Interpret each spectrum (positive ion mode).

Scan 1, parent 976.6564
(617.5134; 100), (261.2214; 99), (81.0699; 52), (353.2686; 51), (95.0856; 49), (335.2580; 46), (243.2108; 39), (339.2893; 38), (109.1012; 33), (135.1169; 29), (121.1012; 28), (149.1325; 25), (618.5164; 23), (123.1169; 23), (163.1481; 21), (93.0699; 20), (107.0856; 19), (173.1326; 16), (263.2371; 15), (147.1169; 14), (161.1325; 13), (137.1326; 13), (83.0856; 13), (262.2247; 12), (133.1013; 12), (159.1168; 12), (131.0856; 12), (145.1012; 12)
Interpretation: Low-mass fragments fit 173.1326 C13H17+, 163.1481 C12H19+, 161.1325 C12H17+, 159.1168 C12H15+, 149.1325 C11H17+, 147.1169 C11H15+, 145.1012 C11H13+, 137.1326 C10H17+, 135.1169 C10H15+, 133.1013 C10H13+, 131.0856 C10H11+, 123.1169 C9H15+, 121.1012 C9H13+, 109.1012 C8H13+, 107.0856 C8H11+, 95.0856 C7H11+, 93.0699 C7H9+, 83.0856 C6H11+, 81.0699 C6H9+. No formula scored well. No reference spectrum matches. tR 562 s.

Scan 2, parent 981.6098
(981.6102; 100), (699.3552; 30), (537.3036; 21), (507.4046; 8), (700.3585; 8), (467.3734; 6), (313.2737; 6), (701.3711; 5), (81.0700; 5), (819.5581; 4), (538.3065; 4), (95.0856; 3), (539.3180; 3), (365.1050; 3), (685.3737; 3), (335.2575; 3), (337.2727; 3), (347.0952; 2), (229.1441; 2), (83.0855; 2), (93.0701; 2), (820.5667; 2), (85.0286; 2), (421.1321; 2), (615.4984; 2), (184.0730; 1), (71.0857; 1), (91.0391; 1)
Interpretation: Precursor loses C6H10O5 to 819.5581. Low-mass fragments fit 95.0856 C7H11+, 93.0701 C7H9+, 85.0286 C4H5O2+, 83.0855 C6H11+, 81.0700 C6H9+. No formula scored well. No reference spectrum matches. tR 563 s.

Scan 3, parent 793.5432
(163.0390; 100) C9H7O3+, (793.5448; 95) precursor, (537.3036; 26) C24H50KO10+, (184.0734; 15) C9H12O4+•, (497.3090; 15), (81.0699; 9) C6H9+, (95.0855; 7) C7H11+, (337.2729; 6) C21H37O3+, (67.0544; 6) C5H7+, (164.0424; 6), (335.2581; 6) C21H35O3+, (109.1012; 5) C8H13+, (538.3068; 5), (85.0284; 4) C4H5O2+, (145.0282; 4) C9H5O2+, (91.0390; 4) C3H7O3+, (69.0700; 4), (135.0442; 3), (121.1013; 3), (83.0856; 3), (107.0855; 3), (97.0286; 3), (93.0699; 3), (261.2217; 3), (73.0284; 3), (243.0838; 3), (135.1169; 3), (498.3119; 3)
Interpretation: Tentative composition C40H82KO12+. Another ion of the same compound would help confirm this. Confidence 0.55. tR 565 s.

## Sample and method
Sample origin: Alternaria
Acquired on: Q Exactive
Preparation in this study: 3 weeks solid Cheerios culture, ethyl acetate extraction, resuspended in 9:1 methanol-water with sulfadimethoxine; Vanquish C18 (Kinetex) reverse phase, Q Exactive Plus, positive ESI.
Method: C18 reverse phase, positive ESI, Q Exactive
Time: 3 weeks
Extract: ethyl acetate
Material: fungal culture extract
Dataset: Chemical and Genetic Fungal Diversity
